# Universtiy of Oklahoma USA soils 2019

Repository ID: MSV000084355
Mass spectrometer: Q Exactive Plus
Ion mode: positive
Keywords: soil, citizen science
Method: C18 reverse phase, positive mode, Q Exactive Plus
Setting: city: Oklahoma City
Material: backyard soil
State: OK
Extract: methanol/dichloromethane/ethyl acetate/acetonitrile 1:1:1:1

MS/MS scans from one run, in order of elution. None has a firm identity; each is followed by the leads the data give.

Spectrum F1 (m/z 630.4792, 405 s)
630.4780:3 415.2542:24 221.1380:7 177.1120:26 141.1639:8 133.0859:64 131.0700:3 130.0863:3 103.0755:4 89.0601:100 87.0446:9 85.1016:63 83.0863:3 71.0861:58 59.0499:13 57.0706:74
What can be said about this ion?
Tentatively CCCCCCCCCCCOCCOCCOCCOCCOCCOCCOCCOCCOCCOCCO or a related isomer (C31H64O11, [M+NH4]+). Confidence 0.58.
Annotated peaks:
- 57.0706 = C4H9+
- 59.0499 = C3H7O+
- 71.0861 = C5H11+
- 85.1016 = C6H13+
- 87.0446 = C4H7O2+
- 89.0601 = C4H9O2+
- 133.0859 = C6H13O3+
- 141.1639 = C10H21+
- 177.1120 = C8H17O4+
- 221.1380 = C10H21O5+
- 415.2542 = C18H39O10+
- 630.4780 = C31H68NO11+ precursor
Ranked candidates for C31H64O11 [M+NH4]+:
- CCCCCCCCCCCOCCOCCOCCOCCOCCOCCOCCOCCOCCOCCO, p=58%
- other, p=42%

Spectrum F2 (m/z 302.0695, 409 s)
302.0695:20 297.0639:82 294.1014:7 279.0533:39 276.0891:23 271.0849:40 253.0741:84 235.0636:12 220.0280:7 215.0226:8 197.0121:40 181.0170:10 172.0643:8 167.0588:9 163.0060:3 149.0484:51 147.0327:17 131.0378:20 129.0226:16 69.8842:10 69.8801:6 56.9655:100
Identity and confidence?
Likely calcium adduct ion: CaC14H16NO4+. Confidence 0.79.

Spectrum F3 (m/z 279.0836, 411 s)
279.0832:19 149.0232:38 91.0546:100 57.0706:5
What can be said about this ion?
Fragments with one fitting formula: 91.0546 C7H7+. Candidate ion formulas, none certain: C12H16NaO6+ (100% of fragment height); C10H19N2O3S2+ (95% of fragment height). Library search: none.

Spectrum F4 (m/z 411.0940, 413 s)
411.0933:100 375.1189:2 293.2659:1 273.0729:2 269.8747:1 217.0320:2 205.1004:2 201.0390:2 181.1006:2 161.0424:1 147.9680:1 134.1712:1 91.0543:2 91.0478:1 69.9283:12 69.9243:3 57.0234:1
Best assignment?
Precursor loses HCl to 375.1189. Fragments with one fitting formula: 91.0543 C7H7+. No formula scored well. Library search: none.

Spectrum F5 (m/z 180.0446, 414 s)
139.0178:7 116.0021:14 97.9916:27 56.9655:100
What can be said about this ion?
Likely calcium adduct ion: CaC6H10N3O+. Confidence 0.90.

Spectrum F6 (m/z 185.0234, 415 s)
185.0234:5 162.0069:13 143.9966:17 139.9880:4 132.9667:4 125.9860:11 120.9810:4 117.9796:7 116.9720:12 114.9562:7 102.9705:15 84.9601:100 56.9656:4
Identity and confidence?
Likely calcium adduct ion: CaC5H9N2O3+. Confidence 0.93.

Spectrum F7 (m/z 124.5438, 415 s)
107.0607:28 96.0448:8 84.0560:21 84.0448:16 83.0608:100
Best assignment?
No formula scored well. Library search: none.

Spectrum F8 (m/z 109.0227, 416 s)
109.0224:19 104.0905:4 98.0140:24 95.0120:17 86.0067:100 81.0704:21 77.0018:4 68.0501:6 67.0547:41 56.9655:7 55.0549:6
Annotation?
No formula scored well. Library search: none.

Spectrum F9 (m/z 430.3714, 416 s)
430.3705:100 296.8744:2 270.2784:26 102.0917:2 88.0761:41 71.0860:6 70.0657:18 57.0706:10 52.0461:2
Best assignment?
Fragments with one fitting formula: 102.0917 C5H12NO+, 88.0761 C4H10NO+, 71.0860 C5H11+, 70.0657 C4H8N+, 57.0706 C4H9+. Candidate ion formulas, none certain: C25H52NO2S+ (87% of fragment height). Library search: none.

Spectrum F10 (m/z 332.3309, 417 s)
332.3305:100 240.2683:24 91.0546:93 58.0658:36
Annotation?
Likely Benzyl-dimethyl-tetradecylammonium, CCCCCCCCCCCCCC[N+](C)(C)Cc1ccccc1 or a close isomer (C23H42N, [M]+). Confidence 0.80.
Annotated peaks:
- 58.0658 = C3H8N+
- 91.0546 = C7H7+
- 240.2683 = C16H34N+ (loss of C7H8)
- 332.3305 = C23H42N+ precursor
Ranked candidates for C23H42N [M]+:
- Benzyl-dimethyl-tetradecylammonium, CCCCCCCCCCCCCC[N+](C)(C)Cc1ccccc1, p=80%
- other, p=20%

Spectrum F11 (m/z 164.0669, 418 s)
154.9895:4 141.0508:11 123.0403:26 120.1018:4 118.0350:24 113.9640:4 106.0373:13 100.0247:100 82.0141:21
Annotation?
Likely magnesium adduct ion: MgC6H10N3O+. Confidence 0.56.

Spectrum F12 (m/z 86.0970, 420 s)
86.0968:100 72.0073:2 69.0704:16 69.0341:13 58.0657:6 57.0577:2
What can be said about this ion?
Likely formula C5H11N ([M+H]+, ion C5H12N+). Confidence 0.89.
Annotated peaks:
- 58.0657 = C3H8N+ (loss of C2H4)
- 69.0704 = C5H9+ (loss of NH3)
- 86.0968 = C5H12N+ precursor
Ranked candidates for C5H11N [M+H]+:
- Piperidine, C1CCNCC1, p=40%
- 3-methylbutan-1-imine, CC(C)CC=N, p=10%
- 2-methylbutan-1-imine, CCC(C)C=N, p=4%
- other, p=46%

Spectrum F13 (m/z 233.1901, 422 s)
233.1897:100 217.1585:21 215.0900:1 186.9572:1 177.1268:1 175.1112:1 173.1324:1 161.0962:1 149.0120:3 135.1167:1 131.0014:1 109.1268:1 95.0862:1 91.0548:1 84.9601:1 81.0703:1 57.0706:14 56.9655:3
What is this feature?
Likely formula C16H24O ([M+H]+, ion C16H25O+). Confidence 0.88.
Annotated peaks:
- 57.0706 = C4H9+
- 81.0703 = C6H9+
- 161.0962 = C11H13O+ (loss of C5H12)
- 173.1324 = C13H17+ (loss of C3H8O)
- 217.1585 = C15H21O+ (loss of CH4)
- 233.1897 = C16H25O+ precursor
Ranked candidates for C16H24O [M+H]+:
- 1-(3,5-ditert-butylphenyl)ethanone, CC(=O)c1cc(C(C)(C)C)cc(C(C)(C)C)c1, p=8%
- 2,6-ditert-butyl-4-ethenylphenol, C=Cc1cc(C(C)(C)C)c(O)c(C(C)(C)C)c1, p=8%
- other, p=84%

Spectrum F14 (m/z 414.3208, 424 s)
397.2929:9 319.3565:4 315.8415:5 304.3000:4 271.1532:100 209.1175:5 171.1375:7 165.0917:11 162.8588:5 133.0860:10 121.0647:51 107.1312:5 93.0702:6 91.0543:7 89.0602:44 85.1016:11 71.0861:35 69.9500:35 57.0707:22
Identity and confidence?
The ion is C23H44NO5+. Confidence 1.00.
Annotated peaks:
- 57.0707 = C4H9+
- 71.0861 = C5H11+
- 85.1016 = C6H13+
- 91.0543 = C7H7+
- 93.0702 = C7H9+
- 121.0647 = C8H9O+
- 165.0917 = C10H13O2+
- 171.1375 = C10H19O2+
- 209.1175 = C12H17O3+
- 304.3000 = C21H38N+

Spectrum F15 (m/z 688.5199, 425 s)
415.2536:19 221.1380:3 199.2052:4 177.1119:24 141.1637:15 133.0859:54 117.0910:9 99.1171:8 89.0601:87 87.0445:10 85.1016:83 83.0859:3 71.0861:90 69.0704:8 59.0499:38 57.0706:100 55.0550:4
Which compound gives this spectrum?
Tentatively CCCCCCCCCCCCOCCOCCOCCOCCOCCOCCOCCOCCOCCOCCOCCO or a related isomer (C34H70O12, [M+NH4]+). Confidence 0.55.
Annotated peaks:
- 57.0706 = C4H9+
- 59.0499 = C3H7O+
- 69.0704 = C5H9+
- 71.0861 = C5H11+
- 85.1016 = C6H13+
- 87.0445 = C4H7O2+
- 89.0601 = C4H9O2+
- 99.1171 = C7H15+
- 117.0910 = C6H13O2+
- 133.0859 = C6H13O3+
- 141.1637 = C10H21+
- 177.1119 = C8H17O4+
- 415.2536 = C18H39O10+
Ranked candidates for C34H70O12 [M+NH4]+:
- CCCCCCCCCCCCOCCOCCOCCOCCOCCOCCOCCOCCOCCOCCOCCO, p=55%
- other, p=45%
